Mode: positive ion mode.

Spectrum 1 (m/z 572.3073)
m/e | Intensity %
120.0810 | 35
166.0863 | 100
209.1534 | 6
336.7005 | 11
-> Formula candidates: C28H46NO11+, score 0.50. Under C28H46NO11+: assigned ions: 209.1534 C13H21O2+, 166.0863 C9H12NO2+. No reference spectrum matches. Elutes at 2.6 min.

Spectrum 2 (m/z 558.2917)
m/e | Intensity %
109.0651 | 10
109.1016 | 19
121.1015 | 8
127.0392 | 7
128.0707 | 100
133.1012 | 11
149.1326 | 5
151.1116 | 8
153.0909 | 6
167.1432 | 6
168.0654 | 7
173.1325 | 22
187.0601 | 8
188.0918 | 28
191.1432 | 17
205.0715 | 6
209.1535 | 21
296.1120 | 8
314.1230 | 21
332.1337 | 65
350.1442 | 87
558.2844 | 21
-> Tentative composition C27H44NO11+. Confidence 0.89. Elutes at 3.9 min.
Peak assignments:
- 109.0651 = C7H9O+
- 109.1016 = C8H13+
- 121.1015 = C9H13+
- 127.0392 = C6H7O3+
- 128.0707 = C6H10NO2+
- 133.1012 = C10H13+
- 151.1116 = C10H15O+
- 153.0909 = C9H13O2+
- 167.1432 = C11H19O+
- 168.0654 = C8H10NO3+
- 173.1325 = C13H17+
- 187.0601 = C8H11O5+
- 188.0918 = C8H14NO4+
- 191.1432 = C13H19O+
- 205.0715 = C8H13O6+
- 209.1535 = C13H21O2+
- 296.1120 = C14H18NO6+
- 314.1230 = C14H20NO7+
- 332.1337 = C14H22NO8+
- 350.1442 = C14H24NO9+

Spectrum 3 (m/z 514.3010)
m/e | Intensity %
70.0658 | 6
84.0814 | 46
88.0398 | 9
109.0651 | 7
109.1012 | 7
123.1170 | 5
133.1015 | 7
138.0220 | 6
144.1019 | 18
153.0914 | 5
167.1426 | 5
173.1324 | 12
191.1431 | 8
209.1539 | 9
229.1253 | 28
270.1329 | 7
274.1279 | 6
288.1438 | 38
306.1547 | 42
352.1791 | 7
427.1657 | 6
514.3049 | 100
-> Low-mass fragments fit 173.1324 C13H17+, 133.1015 C10H13+, 123.1170 C9H15+, 109.1012 C8H13+, 109.0651 C7H9O+, 88.0398 C3H6NO2+, 84.0814 C5H10N+, 70.0658 C4H8N+. No confident formula. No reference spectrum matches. Elutes at 3.9 min.

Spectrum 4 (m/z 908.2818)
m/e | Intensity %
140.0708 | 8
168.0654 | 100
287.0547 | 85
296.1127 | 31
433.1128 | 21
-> Tentative composition C41H50NO22+. Confidence 0.51. Elutes at 4.4 min.
Peak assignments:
- 168.0654 = C8H10NO3+
- 287.0547 = C15H11O6+
- 296.1127 = C14H18NO6+
- 433.1128 = C21H21O10+

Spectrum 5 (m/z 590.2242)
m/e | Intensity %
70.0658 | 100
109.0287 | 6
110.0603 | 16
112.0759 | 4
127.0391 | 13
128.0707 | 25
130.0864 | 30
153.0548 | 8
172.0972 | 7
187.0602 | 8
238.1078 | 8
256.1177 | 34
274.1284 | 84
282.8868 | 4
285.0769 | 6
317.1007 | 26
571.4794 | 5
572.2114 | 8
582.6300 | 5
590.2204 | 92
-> Formula candidates: C29H36NO12+, score 0.77; C24H41NNaO12S+, score 0.08. Under C29H36NO12+: assigned ions: 572.2114 C29H34NO11+, 317.1007 C17H17O6+, 285.0769 C16H13O5+, 274.1284 C12H20NO6+, 256.1177 C12H18NO5+, 238.1078 C12H16NO4+, 187.0602 C8H11O5+, 172.0972 C8H14NO3+, 153.0548 C8H9O3+, 130.0864 C6H12NO2+, 128.0707 C6H10NO2+, 127.0391 C6H7O3+, 112.0759 C6H10NO+, 110.0603 C6H8NO+, 109.0287 C6H5O2+, 70.0658 C4H8N+. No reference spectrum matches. Elutes at 4.5 min.

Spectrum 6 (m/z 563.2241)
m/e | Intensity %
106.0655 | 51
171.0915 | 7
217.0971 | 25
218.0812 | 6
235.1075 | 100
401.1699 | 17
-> Tentative composition C30H36NaO9+. This ion alone may not settle the call. Elutes at 4.5 min.

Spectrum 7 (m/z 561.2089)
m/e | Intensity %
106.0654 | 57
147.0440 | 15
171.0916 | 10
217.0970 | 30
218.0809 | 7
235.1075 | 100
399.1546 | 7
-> Low-mass fragments fit 171.0916 C11H11N2+, 106.0654 C7H8N+. Formula candidates: C27H33N2O11+, score 0.10. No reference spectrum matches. Elutes at 4.6 min.

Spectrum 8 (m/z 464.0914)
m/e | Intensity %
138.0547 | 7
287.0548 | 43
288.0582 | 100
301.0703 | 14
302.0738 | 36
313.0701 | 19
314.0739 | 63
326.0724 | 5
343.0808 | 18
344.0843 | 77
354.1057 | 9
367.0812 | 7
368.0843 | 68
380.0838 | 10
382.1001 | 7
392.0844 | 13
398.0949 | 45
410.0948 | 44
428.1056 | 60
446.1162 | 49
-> Tentative composition C21H19O12+. What was isolated is the M+1 isotope of that ion. Elutes at 4.6 min.

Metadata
Species: Acmispon argophyllus
MS platform: Orbitrap Fusion
Study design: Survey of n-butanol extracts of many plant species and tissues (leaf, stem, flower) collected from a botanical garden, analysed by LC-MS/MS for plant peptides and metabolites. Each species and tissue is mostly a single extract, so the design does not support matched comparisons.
Setting: botanical garden, adult live plants
Data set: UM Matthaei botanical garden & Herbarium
Keywords: Plant peptides
Repository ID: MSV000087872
